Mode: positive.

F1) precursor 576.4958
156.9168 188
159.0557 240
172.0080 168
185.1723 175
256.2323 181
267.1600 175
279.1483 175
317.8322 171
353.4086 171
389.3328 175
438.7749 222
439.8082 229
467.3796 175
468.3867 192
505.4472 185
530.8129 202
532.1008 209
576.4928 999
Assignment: Tentative composition C34H67NNaO4+. Another ion of the same compound would help confirm this. Much of the strong signal is not assigned to this ion. Observed at 9.3 min.

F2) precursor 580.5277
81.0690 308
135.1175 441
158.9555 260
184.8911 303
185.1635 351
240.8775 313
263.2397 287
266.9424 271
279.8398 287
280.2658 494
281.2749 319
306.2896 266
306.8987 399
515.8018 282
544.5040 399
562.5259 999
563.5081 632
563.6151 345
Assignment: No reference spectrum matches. Formula: undetermined. Mass differences fit 2 H2O to 544.5040. By mass alone: 135.1175 C10H15+. Observed at 9.4 min.

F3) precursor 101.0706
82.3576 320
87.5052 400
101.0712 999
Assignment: Tentative composition C4H9N2O+. A better scan would help confirm this. Observed at 9.4 min.

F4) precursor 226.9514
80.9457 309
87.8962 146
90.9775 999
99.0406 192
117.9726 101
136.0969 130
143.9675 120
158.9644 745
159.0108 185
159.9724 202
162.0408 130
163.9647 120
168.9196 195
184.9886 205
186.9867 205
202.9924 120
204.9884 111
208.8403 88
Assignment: Likely salt cluster ion: C3H3O6Na4+. A better scan would help confirm this. Observed at 9.5 min.

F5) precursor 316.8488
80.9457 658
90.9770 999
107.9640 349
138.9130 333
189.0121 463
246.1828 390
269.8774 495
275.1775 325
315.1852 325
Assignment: Likely inorganic or metal-containing ion. A better scan would help confirm this. Observed at 9.5 min.

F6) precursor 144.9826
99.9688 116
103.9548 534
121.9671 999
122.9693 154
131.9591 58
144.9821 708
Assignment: Likely inorganic or metal-containing ion. Observed at 9.6 min.

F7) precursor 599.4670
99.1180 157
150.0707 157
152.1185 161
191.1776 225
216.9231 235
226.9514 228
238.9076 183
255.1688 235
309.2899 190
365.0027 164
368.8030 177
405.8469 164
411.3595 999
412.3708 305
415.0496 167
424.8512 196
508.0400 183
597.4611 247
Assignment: Tentative composition C38H63O5+. Much of the strong signal is not assigned to this ion. Observed at 9.6 min.

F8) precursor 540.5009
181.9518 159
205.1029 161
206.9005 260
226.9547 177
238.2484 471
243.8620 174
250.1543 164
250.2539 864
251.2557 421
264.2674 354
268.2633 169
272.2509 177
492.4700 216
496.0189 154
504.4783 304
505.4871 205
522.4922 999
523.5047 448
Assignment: Tentative composition C33H66NO4+. Much of the strong signal is not assigned to this ion. Observed at 9.7 min.

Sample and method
Sample origin: Homo sapiens
Instrument: maXis
Time: week 1.5
Method: C18 positive ESI, maXis Q-TOF
Material: skin swab, Foot
Clinical group: healthy
Treatment: no beauty products
Title: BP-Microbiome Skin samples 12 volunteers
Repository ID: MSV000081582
